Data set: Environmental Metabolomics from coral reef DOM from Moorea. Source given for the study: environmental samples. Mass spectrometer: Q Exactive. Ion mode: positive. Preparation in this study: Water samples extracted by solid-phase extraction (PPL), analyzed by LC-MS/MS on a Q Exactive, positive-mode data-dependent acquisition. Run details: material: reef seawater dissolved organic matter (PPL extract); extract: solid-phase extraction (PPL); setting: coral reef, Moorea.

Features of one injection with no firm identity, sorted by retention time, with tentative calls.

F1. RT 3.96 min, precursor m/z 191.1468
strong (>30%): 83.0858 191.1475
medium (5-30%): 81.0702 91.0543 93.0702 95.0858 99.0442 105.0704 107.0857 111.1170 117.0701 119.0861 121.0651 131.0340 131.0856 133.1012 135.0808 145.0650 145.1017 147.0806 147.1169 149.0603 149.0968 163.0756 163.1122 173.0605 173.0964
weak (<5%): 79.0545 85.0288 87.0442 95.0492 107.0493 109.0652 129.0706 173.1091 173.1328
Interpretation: Formula: undetermined. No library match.

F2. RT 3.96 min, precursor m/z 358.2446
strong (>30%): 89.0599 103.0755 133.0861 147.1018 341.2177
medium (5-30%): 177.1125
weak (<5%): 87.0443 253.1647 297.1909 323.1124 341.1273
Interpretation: Fragments with one fitting formula: 147.1018 C7H15O3+, 133.0861 C6H13O3+, 103.0755 C5H11O2+, 89.0599 C4H9O2+. Formula: undetermined. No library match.

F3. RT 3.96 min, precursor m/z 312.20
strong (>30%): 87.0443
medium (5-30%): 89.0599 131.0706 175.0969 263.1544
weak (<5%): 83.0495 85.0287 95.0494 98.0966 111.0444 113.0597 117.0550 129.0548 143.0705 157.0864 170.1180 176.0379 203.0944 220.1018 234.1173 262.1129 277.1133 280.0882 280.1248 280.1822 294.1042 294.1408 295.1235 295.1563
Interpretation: Fragments with one fitting formula: 89.0599 C4H9O2+, 87.0443 C4H7O2+. Formula: undetermined. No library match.

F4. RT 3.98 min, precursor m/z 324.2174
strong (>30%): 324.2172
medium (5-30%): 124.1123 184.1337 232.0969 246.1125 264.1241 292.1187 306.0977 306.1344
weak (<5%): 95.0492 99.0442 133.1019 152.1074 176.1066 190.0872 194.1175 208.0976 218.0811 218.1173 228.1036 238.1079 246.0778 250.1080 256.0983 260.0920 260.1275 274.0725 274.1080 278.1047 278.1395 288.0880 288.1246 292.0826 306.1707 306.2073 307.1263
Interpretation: Fragments with one fitting formula: 152.1074 C9H14NO+, 133.1019 C10H13+, 124.1123 C8H14N+, 99.0442 C5H7O2+, 95.0492 C6H7O+. Formula: undetermined. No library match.

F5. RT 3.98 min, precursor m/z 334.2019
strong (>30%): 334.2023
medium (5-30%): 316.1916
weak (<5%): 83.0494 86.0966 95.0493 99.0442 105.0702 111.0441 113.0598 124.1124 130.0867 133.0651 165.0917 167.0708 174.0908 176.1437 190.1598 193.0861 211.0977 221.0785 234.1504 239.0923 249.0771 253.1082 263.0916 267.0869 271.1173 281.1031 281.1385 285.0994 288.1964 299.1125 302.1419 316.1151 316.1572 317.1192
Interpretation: Fragments with one fitting formula: 167.0708 C9H11O3+, 165.0917 C10H13O2+, 130.0867 C6H12NO2+, 124.1124 C8H14N+, 113.0598 C6H9O2+, 111.0441 C6H7O2+, 105.0702 C8H9+, 99.0442 C5H7O2+, 95.0493 C6H7O+, 86.0966 C5H12N+, 83.0494 C5H7O+. Formula: undetermined. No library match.

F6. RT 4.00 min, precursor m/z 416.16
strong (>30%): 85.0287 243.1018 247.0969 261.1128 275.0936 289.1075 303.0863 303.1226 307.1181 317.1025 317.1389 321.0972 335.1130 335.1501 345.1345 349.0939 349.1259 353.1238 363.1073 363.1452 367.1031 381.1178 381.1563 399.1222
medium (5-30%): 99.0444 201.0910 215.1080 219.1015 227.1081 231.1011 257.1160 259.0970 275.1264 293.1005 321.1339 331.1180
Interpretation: Fragments with one fitting formula: 99.0444 C5H7O2+, 85.0287 C4H5O2+. Formula: undetermined. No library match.

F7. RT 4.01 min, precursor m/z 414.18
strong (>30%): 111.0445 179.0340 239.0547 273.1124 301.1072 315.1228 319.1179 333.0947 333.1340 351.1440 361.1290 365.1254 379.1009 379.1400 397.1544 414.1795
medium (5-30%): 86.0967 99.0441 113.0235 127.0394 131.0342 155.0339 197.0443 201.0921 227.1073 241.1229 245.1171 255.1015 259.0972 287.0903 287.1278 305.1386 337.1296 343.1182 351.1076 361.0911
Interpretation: Likely metal adduct ion. Estimated probability 0.74.

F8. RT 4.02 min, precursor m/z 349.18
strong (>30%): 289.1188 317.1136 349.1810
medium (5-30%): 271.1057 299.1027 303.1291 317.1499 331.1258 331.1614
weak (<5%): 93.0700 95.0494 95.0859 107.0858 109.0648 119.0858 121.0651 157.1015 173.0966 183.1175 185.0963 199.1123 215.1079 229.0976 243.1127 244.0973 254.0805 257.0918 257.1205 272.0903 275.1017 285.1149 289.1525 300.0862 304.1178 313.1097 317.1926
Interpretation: Fragments with one fitting formula: 157.1015 C12H13+, 121.0651 C8H9O+, 119.0858 C9H11+, 109.0648 C7H9O+, 107.0858 C8H11+, 95.0859 C7H11+, 95.0494 C6H7O+, 93.0700 C7H9+. Formula: undetermined. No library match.

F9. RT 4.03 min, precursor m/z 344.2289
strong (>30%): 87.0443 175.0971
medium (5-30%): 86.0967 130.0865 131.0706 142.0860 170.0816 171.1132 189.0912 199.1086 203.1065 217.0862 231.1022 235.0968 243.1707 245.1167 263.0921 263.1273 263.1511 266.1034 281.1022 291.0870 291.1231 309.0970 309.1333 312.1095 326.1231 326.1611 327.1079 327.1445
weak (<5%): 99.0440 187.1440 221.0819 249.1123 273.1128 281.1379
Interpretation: Fragments with one fitting formula: 171.1132 C8H15N2O2+, 142.0860 C7H12NO2+, 131.0706 C6H11O3+, 130.0865 C6H12NO2+, 87.0443 C4H7O2+, 86.0967 C5H12N+. Formula: undetermined. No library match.

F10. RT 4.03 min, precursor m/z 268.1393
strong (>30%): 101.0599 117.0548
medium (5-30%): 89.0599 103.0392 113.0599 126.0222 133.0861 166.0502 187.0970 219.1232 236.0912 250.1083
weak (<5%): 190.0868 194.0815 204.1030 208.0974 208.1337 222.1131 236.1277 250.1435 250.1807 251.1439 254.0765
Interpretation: Fragments with one fitting formula: 133.0861 C6H13O3+, 117.0548 C5H9O3+, 103.0392 C4H7O3+, 101.0599 C5H9O2+, 89.0599 C4H9O2+. Formula: undetermined. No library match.

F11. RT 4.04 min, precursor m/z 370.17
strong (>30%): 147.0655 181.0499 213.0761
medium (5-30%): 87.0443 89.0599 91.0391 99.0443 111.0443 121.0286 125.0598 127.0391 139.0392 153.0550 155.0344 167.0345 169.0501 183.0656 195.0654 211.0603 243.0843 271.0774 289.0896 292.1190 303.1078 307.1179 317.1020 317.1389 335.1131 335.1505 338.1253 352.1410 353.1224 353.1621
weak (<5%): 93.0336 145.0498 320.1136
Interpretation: Fragments with one fitting formula: 169.0501 C8H9O4+, 155.0344 C7H7O4+, 153.0550 C8H9O3+, 147.0655 C6H11O4+, 139.0392 C7H7O3+, 127.0391 C6H7O3+, 125.0598 C7H9O2+, 111.0443 C6H7O2+, 99.0443 C5H7O2+, 91.0391 C3H7O3+, 89.0599 C4H9O2+, 87.0443 C4H7O2+. Formula: undetermined. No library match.

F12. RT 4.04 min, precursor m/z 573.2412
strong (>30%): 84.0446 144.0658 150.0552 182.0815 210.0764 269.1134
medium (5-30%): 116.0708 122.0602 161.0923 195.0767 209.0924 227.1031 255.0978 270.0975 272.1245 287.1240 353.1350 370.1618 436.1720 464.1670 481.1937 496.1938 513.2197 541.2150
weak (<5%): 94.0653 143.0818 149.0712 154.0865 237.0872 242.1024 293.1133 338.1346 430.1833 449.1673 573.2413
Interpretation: Fragments with one fitting formula: 161.0923 C6H13N2O3+, 144.0658 C6H10NO3+, 122.0602 C7H8NO+, 116.0708 C5H10NO2+, 84.0446 C4H6NO+. Formula: undetermined. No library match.

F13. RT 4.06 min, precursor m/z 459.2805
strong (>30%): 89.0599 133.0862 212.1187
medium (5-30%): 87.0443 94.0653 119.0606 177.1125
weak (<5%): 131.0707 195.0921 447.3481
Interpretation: Fragments with one fitting formula: 133.0862 C6H13O3+, 119.0606 C7H7N2+, 94.0653 C6H8N+, 89.0599 C4H9O2+, 87.0443 C4H7O2+. Formula: undetermined. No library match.

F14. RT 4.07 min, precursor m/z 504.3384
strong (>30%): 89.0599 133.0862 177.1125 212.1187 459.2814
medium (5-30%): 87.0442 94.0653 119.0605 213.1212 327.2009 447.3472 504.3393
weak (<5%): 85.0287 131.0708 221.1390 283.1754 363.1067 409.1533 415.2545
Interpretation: Fragments with one fitting formula: 133.0862 C6H13O3+, 119.0605 C7H7N2+, 94.0653 C6H8N+, 89.0599 C4H9O2+, 87.0442 C4H7O2+. Formula: undetermined. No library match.

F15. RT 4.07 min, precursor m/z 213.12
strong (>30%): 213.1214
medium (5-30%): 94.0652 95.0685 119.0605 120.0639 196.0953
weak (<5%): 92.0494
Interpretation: Formula: undetermined. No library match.
